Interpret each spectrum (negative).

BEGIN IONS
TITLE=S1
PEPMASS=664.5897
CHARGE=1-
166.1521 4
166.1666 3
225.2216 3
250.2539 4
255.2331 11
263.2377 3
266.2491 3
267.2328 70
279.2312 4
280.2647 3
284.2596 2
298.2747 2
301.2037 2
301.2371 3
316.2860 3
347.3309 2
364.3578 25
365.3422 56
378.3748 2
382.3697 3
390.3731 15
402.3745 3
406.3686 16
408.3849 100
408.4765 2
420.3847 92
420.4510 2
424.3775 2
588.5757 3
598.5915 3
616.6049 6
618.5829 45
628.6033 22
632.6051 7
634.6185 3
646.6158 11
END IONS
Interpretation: Losses from the precursor: CH2O2 to 618.5829. Tentative composition C41H78NO5-. (p = 0.69). RT 12.7 min. Collision energy 25.

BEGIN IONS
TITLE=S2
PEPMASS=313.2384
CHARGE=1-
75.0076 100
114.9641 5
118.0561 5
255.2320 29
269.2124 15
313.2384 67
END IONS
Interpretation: C18H33O4-; most likely C18H34O4 as [M-H]-. No structure assigned. RT 12.9 min. Collision energy 25.

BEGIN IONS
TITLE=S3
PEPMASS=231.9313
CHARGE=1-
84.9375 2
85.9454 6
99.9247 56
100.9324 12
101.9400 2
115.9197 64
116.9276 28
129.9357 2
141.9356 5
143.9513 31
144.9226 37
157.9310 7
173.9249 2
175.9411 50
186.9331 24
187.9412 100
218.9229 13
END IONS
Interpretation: Likely inorganic or metal-containing ion. (p = 0.80). RT 12.6 min. Collision energy 25.

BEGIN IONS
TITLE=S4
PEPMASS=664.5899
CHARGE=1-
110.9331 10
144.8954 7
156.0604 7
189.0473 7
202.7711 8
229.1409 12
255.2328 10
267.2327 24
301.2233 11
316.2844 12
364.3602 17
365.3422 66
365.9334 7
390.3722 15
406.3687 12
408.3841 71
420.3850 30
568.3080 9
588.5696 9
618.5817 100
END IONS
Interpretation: Tentative composition C41H78NO5-. (p = 0.69). RT 12.9 min. Collision energy 25.

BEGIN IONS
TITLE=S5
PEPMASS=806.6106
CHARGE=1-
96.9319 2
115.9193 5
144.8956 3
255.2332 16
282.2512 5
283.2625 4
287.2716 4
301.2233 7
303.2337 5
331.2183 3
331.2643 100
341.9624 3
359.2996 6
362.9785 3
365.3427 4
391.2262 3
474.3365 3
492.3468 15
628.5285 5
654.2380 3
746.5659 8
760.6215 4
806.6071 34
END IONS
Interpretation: A weak lead: PE O-42:5, C47H86NO7P, [M-H]-. (p = 0.60). RT 12.6 min. Collision energy 25.

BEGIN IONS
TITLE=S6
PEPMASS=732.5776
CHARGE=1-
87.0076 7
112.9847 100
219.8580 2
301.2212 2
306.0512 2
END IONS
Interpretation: Tentative composition C42H77F3NO5-. This ion alone may not settle the call. (p = 0.83). RT 12.6 min. Collision energy 25.

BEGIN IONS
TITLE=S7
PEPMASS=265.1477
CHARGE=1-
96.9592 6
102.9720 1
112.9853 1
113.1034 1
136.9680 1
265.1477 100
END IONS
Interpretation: Tentatively Dodecyl sulfate, CCCCCCCCCCCCOS(=O)(=O)O or a related isomer (C12H26O4S, [M-H]-). A better scan would help confirm this. (p = 0.69). RT 12.8 min. Collision energy 25.
Structure candidates for C12H26O4S [M-H]-, most likely first: Dodecyl sulfate, CCCCCCCCCCCCOS(=O)(=O)O, p=0.69; other, p=0.31

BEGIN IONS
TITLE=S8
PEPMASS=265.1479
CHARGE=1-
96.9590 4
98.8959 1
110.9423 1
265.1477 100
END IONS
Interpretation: Tentative composition C12H25O4S-. RT 12.6 min. Collision energy 25.

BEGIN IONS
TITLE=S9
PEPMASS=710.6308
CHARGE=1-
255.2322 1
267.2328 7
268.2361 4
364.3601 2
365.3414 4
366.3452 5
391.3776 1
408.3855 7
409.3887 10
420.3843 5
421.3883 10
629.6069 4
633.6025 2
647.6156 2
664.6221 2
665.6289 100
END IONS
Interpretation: The ion is C43H84NO6-. RT 12.7 min. Collision energy 25.

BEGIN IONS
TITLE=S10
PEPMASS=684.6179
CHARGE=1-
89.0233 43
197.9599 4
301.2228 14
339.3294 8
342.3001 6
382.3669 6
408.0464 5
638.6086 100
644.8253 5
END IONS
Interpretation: Tentative composition C41H82NO6-. Class: Sphingolipids. A better scan would help confirm this. (p = 0.89). RT 12.7 min. Collision energy 25.

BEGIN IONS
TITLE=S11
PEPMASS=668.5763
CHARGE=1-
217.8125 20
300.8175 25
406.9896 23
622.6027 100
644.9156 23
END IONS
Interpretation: Likely inorganic or metal-containing ion. (p = 0.65). RT 12.7 min. Collision energy 25.

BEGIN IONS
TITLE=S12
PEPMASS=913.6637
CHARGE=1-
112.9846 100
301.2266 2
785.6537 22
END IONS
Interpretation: Tentative composition C48H95N2NaO10P-. This ion alone may not settle the call. (p = 0.89). RT 12.7 min. Collision energy 25.

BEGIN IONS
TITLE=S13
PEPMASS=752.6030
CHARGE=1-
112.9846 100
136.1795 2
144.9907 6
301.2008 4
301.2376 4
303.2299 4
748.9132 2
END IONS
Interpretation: Tentative composition C42H83NNaO8-. This ion alone may not settle the call. (p = 0.66). RT 12.9 min. Collision energy 25.

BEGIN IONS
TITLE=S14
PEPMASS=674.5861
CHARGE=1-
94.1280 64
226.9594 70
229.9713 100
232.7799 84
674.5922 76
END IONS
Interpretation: Likely inorganic or metal-containing ion. (p = 0.65). RT 12.9 min. Collision energy 25.

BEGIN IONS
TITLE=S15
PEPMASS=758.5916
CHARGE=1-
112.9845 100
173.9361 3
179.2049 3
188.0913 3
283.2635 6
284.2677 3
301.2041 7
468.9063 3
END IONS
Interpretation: Tentative composition C44H81NNaO7-. This ion alone may not settle the call. (p = 0.75). RT 12.6 min. Collision energy 25.

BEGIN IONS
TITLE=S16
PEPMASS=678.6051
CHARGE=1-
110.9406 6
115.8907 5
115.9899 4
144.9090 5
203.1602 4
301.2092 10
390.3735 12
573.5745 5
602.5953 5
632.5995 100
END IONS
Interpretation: Losses from the precursor: CH2O2 to 632.5995. The ion is C42H80NO5-. Class: Sphingolipids. A better scan would help confirm this. (p = 0.98). RT 12.6 min. Collision energy 25.

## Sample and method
Species: Mus musculus
Instrument: Thermo Q Exactive Plus Orbitrap
Genotype: wild type
Treatment: 24 h fasting, no NAC
Material: liver
Method: negative mode, reversed phase C18
Run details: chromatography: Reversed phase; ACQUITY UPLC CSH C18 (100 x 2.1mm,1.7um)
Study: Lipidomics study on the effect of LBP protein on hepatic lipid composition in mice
